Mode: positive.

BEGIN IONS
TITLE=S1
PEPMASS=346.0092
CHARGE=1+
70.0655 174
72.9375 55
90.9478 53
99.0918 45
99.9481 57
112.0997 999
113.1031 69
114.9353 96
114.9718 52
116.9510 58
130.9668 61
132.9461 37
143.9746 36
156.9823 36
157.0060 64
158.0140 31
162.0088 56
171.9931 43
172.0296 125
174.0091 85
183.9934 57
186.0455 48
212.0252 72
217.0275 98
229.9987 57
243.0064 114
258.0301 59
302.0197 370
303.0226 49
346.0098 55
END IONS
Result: Likely iron adduct ion: FeC10H14N2O8+. This scan alone may not settle the call. Eluted at 3.8 min.

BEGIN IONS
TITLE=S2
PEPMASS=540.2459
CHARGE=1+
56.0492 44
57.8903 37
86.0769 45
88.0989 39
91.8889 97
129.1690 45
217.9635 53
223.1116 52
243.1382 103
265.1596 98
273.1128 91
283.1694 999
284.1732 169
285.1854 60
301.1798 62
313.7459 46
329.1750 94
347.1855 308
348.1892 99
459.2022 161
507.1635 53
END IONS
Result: Ion formula probably C26H38NO11+. Eluted at 3.7 min.

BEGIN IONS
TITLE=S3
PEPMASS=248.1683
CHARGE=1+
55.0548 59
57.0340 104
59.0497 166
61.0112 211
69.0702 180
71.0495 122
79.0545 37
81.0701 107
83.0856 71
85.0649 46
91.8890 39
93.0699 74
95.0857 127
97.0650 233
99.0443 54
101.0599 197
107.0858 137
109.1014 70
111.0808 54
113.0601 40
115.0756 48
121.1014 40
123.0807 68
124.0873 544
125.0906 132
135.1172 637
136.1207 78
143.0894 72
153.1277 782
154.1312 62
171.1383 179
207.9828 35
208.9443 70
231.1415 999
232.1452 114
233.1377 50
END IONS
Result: Mass differences fit NH3 to 231.1415. Ion formula probably C12H26NO2S+. This scan alone may not settle the call. Eluted at 3.6 min.

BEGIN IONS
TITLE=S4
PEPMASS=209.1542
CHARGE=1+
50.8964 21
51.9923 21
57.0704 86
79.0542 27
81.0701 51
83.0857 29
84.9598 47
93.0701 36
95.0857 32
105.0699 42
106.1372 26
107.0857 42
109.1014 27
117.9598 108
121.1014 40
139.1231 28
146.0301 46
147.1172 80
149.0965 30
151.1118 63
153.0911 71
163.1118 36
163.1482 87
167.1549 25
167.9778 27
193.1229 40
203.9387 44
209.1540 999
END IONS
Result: Mass differences fit CH2O2 to 163.1482, C2H6O to 163.1118, C4H8 to 153.0911. Ion C13H21O2+, likely [M+H]+ of C13H20O2; structure open. Eluted at 3.7 min.

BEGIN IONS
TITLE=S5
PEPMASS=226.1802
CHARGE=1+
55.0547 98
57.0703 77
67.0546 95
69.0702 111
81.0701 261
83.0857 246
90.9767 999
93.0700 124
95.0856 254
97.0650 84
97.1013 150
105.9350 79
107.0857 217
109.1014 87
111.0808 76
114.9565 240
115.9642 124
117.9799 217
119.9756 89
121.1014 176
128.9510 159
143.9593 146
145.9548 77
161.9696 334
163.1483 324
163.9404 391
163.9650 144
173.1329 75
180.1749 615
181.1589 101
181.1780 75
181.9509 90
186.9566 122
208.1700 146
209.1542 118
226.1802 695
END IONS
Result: Mass differences fit NH3 to 209.1542, H2O to 208.1700, CH3NO to 181.1589, CH2O2 to 180.1749. The ion is C13H24NO2+. This scan alone may not settle the call. Eluted at 3.8 min.

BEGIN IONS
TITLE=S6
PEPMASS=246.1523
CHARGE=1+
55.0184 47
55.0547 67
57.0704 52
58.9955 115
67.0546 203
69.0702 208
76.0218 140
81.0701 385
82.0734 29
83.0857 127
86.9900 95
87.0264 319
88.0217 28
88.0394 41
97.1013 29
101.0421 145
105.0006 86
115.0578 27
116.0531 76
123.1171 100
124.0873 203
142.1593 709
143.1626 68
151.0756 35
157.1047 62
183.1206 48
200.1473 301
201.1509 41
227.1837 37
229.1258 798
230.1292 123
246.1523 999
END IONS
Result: Mass differences fit NH3 to 229.1258, CH2O2 to 200.1473. [M+H]+ of C12H23NO2S, probably 2-octyl-1,3-thiazolidine-4-carboxylic acid, CCCCCCCCC1NC(C(=O)O)CS1. Class: Carboxylic acids and derivatives. Eluted at 3.8 min.
Ranked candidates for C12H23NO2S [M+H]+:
- 2-octyl-1,3-thiazolidine-4-carboxylic acid, CCCCCCCCC1NC(C(=O)O)CS1 70%
- something else 30%

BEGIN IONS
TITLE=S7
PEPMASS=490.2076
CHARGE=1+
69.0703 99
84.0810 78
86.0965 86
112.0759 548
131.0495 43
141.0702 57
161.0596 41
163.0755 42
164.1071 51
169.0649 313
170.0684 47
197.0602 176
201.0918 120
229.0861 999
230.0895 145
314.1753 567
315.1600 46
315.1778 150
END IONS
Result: Mass differences fit C6H8O6 to 314.1753. Ion C25H32NO9+, likely [M+H]+ of C25H31NO9; structure open. Class: Organooxygen compounds. Eluted at 3.7 min.
Ranked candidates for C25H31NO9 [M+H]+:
- COc1cc(C=CC=CC=CC(=O)N2CCCCC2)ccc1OC1OC(C(=O)O)C(O)C(O)C1O (in silico) 15%
- something else 85%

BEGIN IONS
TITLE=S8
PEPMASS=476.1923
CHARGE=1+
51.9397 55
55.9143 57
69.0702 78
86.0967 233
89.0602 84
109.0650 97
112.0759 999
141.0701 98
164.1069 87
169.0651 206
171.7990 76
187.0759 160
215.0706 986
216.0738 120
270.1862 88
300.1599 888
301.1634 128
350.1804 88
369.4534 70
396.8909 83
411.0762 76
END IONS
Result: Mass differences fit C6H8O6 to 300.1599. Ion C24H30NO9+, likely [M+H]+ of C24H29NO9; structure open. Eluted at 3.6 min.

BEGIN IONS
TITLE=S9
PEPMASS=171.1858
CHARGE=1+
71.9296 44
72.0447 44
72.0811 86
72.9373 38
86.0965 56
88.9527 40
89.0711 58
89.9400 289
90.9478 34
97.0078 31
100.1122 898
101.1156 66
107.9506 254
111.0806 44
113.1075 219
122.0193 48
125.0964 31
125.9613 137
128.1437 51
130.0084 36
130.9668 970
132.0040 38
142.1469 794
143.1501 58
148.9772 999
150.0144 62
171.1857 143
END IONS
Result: The ion is C10H23N2+. This scan alone may not settle the call. Some main peaks are unassigned, so the spectrum may be mixed. Eluted at 3.7 min.

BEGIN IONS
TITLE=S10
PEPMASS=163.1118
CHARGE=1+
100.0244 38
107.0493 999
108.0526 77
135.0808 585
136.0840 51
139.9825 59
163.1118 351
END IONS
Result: Mass differences fit C2H4 to 135.0808, C4H8 to 107.0493. The ion is C11H15O+. This scan alone may not settle the call. Eluted at 3.7 min.

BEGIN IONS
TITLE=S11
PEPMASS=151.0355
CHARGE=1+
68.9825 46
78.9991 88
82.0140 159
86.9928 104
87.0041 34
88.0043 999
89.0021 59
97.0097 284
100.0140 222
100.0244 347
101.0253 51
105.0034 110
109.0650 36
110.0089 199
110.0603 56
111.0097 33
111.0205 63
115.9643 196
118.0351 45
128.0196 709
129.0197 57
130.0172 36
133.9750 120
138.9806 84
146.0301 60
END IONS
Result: Likely magnesium adduct ion: MgC5H7N2O2+. This scan alone may not settle the call. Eluted at 3.6 min.

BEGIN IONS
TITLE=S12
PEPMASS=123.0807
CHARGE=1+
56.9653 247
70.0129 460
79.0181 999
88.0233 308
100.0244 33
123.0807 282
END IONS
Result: Ion C8H11O+, likely [M+H]+ of C8H10O; structure open. Eluted at 3.7 min.

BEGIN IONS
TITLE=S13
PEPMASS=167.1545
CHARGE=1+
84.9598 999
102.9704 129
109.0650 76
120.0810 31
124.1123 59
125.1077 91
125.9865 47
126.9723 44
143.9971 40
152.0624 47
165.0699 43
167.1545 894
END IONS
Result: Ion formula probably C10H19N2+. The call may need more than this one scan. Eluted at 3.7 min.

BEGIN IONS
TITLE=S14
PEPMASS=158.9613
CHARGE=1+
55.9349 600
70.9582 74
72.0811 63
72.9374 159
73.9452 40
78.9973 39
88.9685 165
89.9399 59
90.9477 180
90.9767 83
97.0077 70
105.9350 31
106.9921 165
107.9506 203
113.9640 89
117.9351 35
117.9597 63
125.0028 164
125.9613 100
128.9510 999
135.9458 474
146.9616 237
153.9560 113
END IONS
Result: Reads as inorganic or metal-containing ion. Eluted at 3.8 min.

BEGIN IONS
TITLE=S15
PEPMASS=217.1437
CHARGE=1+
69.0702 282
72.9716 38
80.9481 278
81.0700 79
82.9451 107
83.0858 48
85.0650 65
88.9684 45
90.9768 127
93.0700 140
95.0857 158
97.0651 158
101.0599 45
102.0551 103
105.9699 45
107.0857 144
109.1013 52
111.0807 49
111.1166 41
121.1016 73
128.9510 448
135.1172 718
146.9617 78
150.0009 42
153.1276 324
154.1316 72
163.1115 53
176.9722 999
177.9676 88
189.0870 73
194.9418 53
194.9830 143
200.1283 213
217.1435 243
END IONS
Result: Mass differences fit CH2O2 + H2O to 153.1276. Ion formula probably C11H21O4+. Some main peaks are unassigned, so the spectrum may be mixed. Eluted at 3.7 min.

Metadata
Source: Homo sapiens
Mass spectrometer: Q Exactive
Study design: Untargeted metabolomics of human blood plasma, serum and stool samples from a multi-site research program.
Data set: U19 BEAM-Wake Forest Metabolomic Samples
